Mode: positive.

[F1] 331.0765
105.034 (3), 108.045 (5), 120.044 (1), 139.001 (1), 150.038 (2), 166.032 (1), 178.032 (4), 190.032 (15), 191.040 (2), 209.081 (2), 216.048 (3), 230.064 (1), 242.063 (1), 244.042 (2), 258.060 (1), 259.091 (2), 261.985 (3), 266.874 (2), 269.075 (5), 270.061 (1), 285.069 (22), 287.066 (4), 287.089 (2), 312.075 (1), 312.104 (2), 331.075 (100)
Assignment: Ion C16H15N2O4S+, likely [M+H]+ of C16H14N2O4S; structure open. RT = 412 s.
Assigned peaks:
- 331.075: C16H15N2O4S+ (precursor)
- 285.069: C15H13N2O2S+
- 269.075: C15H13N2OS+
- 259.091: C14H15N2OS+
- 242.063: C14H12NOS+
- 230.064: C13H12NOS+
- 216.048: C12H10NOS+
- 190.032: C10H8NOS+
- 178.032: C9H8NOS+
- 166.032: C8H8NOS+
- 150.038: C8H8NS+
- 120.044: C7H6NO+
- 108.045: C6H6NO+
- 105.034: C7H5O+

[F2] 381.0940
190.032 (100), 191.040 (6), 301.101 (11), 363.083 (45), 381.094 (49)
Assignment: Best ion formula, uncertain: C17H21N2O4S2+. RT = 414 s.
Assigned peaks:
- 381.094: C17H21N2O4S2+ (precursor)
- 363.083: C17H19N2O3S2+
- 301.101: C16H17N2O2S+
- 190.032: C10H8NOS+

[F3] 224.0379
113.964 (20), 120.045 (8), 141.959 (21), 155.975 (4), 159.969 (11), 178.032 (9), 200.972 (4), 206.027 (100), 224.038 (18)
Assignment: [M+H]+ of C10H9NO3S; best candidate, uncertain: Dihydroaeruginoic acid, O=C(O)C1CSC(c2ccccc2O)=N1. RT = 414 s.
Assigned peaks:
- 224.038: C10H10NO3S+ (precursor)
- 206.027: C10H8NO2S+
- 178.032: C9H8NOS+
- 120.045: C7H6NO+
- 113.964: C3NO2S+
Candidates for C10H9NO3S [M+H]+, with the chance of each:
- Dihydroaeruginoic acid, O=C(O)C1CSC(c2ccccc2O)=N1, p=0.64
- other, p=0.36

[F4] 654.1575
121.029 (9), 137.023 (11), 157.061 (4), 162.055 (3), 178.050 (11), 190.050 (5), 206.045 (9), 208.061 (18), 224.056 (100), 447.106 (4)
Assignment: Ion C30H28N3O14+, likely [M+H]+ of C30H27N3O14; structure open. RT = 414 s.
Assigned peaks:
- 447.106: C20H19N2O10+
- 224.056: C10H10NO5+
- 208.061: C10H10NO4+
- 206.045: C10H8NO4+
- 190.050: C10H8NO3+
- 178.050: C9H8NO3+
- 157.061: C6H9N2O3+
- 137.023: C7H5O3+
- 121.029: C7H5O2+

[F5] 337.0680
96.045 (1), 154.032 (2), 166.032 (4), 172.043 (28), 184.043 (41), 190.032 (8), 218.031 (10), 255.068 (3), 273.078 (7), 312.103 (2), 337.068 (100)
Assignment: [M+H]+ of C15H16N2O3S2; best candidate, uncertain: O=C1CC(O)C2CSC(C3CSC(c4ccccc4O)=N3)N12. RT = 416 s.
Assigned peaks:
- 337.068: C15H17N2O3S2+ (precursor)
- 218.031: C8H12NO2S2+
- 190.032: C10H8NOS+
- 184.043: C8H10NO2S+
- 172.043: C7H10NO2S+
- 166.032: C8H8NOS+
- 154.032: C7H8NOS+
Candidates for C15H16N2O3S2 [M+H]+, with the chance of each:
- O=C1CC(O)C2CSC(C3CSC(c4ccccc4O)=N3)N12, p=0.56
- other, p=0.44

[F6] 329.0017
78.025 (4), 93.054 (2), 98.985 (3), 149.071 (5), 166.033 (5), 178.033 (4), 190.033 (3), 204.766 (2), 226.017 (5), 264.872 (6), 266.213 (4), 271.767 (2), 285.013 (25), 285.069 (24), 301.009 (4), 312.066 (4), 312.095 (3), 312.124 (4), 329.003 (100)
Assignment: Composition C13H10N2NaO3S2+; not identified further. This ion alone may not settle the call. RT = 416 s

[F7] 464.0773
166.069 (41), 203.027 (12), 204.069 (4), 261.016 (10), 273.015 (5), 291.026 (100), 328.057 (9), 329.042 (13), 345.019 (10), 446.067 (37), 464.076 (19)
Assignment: Best ion formula, uncertain: C20H22N3O4S3+. RT = 417 s.
Assigned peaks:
- 464.076: C20H22N3O4S3+ (precursor)
- 446.067: C20H20N3O3S3+
- 345.019: C16H13N2OS3+
- 329.042: C16H13N2O2S2+
- 328.057: C16H14N3OS2+
- 291.026: C13H11N2O2S2+
- 261.016: C12H9N2OS2+
- 204.069: C8H14NO3S+
- 203.027: C10H7N2OS+
- 166.069: C9H12NS+

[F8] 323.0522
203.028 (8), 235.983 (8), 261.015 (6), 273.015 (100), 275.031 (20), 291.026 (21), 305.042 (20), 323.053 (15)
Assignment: Best ion formula, uncertain: C14H15N2O3S2+. RT = 418 s.
Assigned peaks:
- 323.053: C14H15N2O3S2+ (precursor)
- 305.042: C14H13N2O2S2+
- 291.026: C13H11N2O2S2+
- 275.031: C13H11N2OS2+
- 273.015: C13H9N2OS2+
- 261.015: C12H9N2OS2+
- 235.983: C10H6NO2S2+
- 203.028: C10H7N2OS+

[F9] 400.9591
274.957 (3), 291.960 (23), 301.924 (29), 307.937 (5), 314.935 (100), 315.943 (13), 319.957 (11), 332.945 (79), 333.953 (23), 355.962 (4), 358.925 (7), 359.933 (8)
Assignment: Reads as inorganic or metal-containing ion. RT = 418 s

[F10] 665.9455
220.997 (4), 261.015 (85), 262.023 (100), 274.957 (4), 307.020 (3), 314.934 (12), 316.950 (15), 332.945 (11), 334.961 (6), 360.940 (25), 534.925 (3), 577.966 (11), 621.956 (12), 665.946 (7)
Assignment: Reads as inorganic or metal-containing ion. RT = 420 s

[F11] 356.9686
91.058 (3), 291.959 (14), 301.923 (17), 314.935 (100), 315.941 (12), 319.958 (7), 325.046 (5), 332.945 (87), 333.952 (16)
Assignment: Reads as inorganic or metal-containing ion. RT = 423 s

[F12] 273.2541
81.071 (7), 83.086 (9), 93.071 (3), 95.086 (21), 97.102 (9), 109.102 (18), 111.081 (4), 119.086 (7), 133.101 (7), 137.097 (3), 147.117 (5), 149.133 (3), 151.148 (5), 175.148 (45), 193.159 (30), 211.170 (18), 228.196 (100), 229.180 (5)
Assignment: Precursor loses C2H7N to 228.196. By mass alone: 109.102 C8H13+, 97.102 C7H13+, 95.086 C7H11+, 83.086 C6H11+, 81.071 C6H9+. Ranked ion formulas (unconfirmed): C15H33N2O2+ (score 0.17, explains 69%). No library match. RT = 424 s

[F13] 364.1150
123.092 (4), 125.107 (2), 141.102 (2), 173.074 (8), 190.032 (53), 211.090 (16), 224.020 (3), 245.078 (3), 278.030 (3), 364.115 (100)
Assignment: Ion C17H22N3O2S2+, likely [M+H]+ of C17H21N3O2S2; structure open. RT = 426 s.
Assigned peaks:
- 364.115: C17H22N3O2S2+ (precursor)
- 278.030: C13H12NO2S2+
- 245.078: C10H17N2OS2+
- 224.020: C10H10NOS2+
- 211.090: C10H15N2OS+
- 190.032: C10H8NOS+
- 173.074: C7H13N2OS+
- 141.102: C7H13N2O+
- 125.107: C7H13N2+
- 123.092: C7H11N2+

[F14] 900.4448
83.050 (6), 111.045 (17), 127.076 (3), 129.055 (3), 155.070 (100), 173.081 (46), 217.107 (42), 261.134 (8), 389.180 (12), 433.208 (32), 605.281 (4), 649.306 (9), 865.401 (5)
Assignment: Ion C40H70NO21+, likely [M+NH4]+ of C40H66O21; structure open. RT = 427 s.
Assigned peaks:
- 649.306: C30H49O15+
- 433.208: C20H33O10+
- 389.180: C28H23NO+•
- 261.134: C12H21O6+
- 217.107: C10H17O5+
- 173.081: C8H13O4+
- 155.070: C8H11O3+
- 111.045: C6H7O2+
- 83.050: C5H7O+

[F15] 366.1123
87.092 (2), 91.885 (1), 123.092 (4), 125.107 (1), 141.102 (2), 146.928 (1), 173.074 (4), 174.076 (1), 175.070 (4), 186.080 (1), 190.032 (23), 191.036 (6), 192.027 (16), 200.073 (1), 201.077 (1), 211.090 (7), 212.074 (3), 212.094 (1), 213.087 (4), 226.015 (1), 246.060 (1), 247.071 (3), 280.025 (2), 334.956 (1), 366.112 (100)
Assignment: Ion C17H22N3O2S2+, likely [M+H]+ of C17H21N3O2S2; structure open. The selected precursor is its M+2 isotope peak. RT = 427 s

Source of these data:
Species: Escherichia coli
Instrument: Q Exactive
This injection: material: culture extract; method: with iron addition; treatment: domoic acid; strain: Nissle
Title: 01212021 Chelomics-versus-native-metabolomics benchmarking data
